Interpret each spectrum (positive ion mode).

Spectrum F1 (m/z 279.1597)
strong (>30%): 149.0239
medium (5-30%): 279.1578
Likely formula C16H22O4 ([M+H]+, ion C16H23O4+). Class: Benzene and substituted derivatives. Estimated probability 0.77. It comes off at 622 s.
Chance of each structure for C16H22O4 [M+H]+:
  Dibutyl phthalate, CCCCOC(=O)c1ccccc1C(=O)OCCCC, p=0.27
  Diisobutyl phthalate, CC(C)COC(=O)c1ccccc1C(=O)OCC(C)C, p=0.05
  Octyl hydrogen phthalate, CCCCCCCCOC(=O)c1ccccc1C(=O)O, p=0.05
  none of these, p=0.63

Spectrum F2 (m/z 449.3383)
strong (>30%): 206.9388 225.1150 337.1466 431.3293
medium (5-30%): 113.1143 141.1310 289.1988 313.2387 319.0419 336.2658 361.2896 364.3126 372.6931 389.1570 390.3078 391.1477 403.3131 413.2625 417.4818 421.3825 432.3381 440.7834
Neutral losses: H2O to 431.3293. Best ion formula, uncertain: C26H45N2O4+. It comes off at 689 s.

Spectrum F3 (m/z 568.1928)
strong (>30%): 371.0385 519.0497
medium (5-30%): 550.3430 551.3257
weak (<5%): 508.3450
Reads as siloxane background ion. This scan alone may not settle the call. Estimated probability 0.93. It comes off at 667 s.

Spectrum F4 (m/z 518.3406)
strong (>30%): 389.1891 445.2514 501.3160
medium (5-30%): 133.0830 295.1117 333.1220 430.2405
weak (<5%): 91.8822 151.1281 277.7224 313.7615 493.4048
Neutral losses: NH3 to 501.3160. Best ion formula, uncertain: C30H49NO4P+. This ion alone may not settle the call. Estimated probability 0.66. It comes off at 678 s.

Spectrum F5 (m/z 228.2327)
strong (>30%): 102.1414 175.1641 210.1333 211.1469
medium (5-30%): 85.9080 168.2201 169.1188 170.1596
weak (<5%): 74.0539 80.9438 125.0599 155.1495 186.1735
Best ion formula, uncertain: C14H30NO+. This scan alone may not settle the call. It comes off at 601 s.

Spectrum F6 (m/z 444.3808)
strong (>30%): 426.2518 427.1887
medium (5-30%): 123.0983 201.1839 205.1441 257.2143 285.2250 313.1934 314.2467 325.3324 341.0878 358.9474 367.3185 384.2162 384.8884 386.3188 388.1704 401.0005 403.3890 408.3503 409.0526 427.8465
Reads as siloxane background ion. This scan alone may not settle the call. Estimated probability 0.93. It comes off at 611 s.

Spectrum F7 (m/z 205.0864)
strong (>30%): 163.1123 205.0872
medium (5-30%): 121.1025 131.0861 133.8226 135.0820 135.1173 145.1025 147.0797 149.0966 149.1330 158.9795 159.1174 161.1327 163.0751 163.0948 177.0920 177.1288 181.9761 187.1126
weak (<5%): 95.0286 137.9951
Neutral losses: CO to 177.0920, C2H2O to 163.0751, C2H2O3 to 131.0861. Best ion formula, uncertain: C12H13O3+. This scan alone may not settle the call. It comes off at 658 s.

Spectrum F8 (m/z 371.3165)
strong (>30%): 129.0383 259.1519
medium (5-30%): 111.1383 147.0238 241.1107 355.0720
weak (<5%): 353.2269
Ion formula C22H43O4+; adduct and structure open. This scan alone may not settle the call. Much of the strong signal is not assigned to this ion. It comes off at 715 s.

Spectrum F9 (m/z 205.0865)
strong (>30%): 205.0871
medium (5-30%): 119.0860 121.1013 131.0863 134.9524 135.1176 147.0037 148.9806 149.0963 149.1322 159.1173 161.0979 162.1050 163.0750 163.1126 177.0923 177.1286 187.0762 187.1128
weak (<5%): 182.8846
Neutral losses: H2O to 187.0762, CO to 177.0923, C2H2O to 163.0750, CO2 to 161.0979. Best ion formula, uncertain: C12H13O3+. This scan alone may not settle the call. It comes off at 611 s.

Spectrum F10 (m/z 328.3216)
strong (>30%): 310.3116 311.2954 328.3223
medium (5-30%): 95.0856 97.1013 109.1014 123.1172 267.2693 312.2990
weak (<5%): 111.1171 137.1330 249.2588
Neutral losses: NH3 to 311.2954, H2O to 310.3116. Likely NAE 18:0, CCCCCCCCCCCCCCCCCC(=O)NCCO or a close isomer (C20H41NO2, [M+H]+). Class: Organonitrogen compounds. Estimated probability 0.70. It comes off at 642 s.
Chance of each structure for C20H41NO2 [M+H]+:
  NAE 18:0, CCCCCCCCCCCCCCCCCC(=O)NCCO, p=0.70
  none of these, p=0.30

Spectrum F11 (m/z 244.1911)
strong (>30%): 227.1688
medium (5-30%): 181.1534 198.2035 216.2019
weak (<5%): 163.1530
Best ion formula, uncertain: C13H26NO3+. This scan alone may not settle the call. Much of the strong signal is not assigned to this ion. It comes off at 614 s.

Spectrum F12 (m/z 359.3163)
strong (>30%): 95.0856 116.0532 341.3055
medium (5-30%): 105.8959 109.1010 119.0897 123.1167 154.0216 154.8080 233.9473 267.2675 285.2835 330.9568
Neutral losses: H2O to 341.3055. Ion formula C21H43O4+; adduct and structure open. It comes off at 700 s.

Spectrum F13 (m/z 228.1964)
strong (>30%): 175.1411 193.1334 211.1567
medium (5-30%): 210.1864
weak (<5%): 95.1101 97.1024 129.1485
Neutral losses: H2O to 210.1864. Best ion formula, uncertain: C13H26NO2+. This scan alone may not settle the call. Much of the strong signal is not assigned to this ion. It comes off at 611 s.

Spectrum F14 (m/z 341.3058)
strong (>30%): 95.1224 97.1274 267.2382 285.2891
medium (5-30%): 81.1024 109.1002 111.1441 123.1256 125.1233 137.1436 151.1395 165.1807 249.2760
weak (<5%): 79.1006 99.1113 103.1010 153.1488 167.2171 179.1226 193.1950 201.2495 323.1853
Best ion formula, uncertain: C21H41O3+. This scan alone may not settle the call. It comes off at 695 s.

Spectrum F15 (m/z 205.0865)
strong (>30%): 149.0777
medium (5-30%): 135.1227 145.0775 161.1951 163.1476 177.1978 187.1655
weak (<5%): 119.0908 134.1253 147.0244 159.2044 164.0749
Best ion formula, uncertain: C12H13O3+. This scan alone may not settle the call. Much of the strong signal is not assigned to this ion. It comes off at 696 s.

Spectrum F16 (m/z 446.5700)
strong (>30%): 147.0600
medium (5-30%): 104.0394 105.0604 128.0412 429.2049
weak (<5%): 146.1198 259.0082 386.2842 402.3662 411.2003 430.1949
Reads as siloxane background ion. This scan alone may not settle the call. Estimated probability 0.93. It comes off at 709 s.

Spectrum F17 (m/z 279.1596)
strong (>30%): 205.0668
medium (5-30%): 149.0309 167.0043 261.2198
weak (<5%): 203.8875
Best ion formula, uncertain: C16H23O4+. Much of the strong signal is not assigned to this ion. It comes off at 675 s.

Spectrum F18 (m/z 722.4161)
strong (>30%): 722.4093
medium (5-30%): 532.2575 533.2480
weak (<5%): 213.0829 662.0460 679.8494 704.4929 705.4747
Candidate ion formulas, none certain: C35H64NO12S+ 0.21. It comes off at 638 s.

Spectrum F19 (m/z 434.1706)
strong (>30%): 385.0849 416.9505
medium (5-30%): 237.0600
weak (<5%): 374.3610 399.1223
Best ion formula, uncertain: C22H26F2N3O2S+. This scan alone may not settle the call. Much of the strong signal is not assigned to this ion. It comes off at 608 s.

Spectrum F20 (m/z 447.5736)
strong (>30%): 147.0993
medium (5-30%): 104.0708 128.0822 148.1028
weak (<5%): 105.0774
Low-mass fragments fit 128.0822 C5H10N3O+, 104.0708 C4H10NO2+. It comes off at 699 s.

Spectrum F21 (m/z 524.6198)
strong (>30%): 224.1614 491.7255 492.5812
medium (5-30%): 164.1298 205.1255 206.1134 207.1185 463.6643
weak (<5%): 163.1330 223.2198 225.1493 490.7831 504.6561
Reads as inorganic or metal-containing ion. This scan alone may not settle the call. Estimated probability 0.76. It comes off at 706 s.

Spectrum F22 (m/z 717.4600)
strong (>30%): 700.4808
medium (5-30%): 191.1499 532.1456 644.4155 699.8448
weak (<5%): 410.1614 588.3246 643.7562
Best ion formula, uncertain: C42H61N4O6+. This scan alone may not settle the call. Much of the strong signal is not assigned to this ion. It comes off at 633 s.

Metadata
Instrument: LTQ Velos ETD
Study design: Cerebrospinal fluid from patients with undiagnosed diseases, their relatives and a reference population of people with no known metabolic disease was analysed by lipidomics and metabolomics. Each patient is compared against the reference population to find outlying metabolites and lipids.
Method: LC-MS/MS lipidomics, positive mode
Run type: pooled QC
Study: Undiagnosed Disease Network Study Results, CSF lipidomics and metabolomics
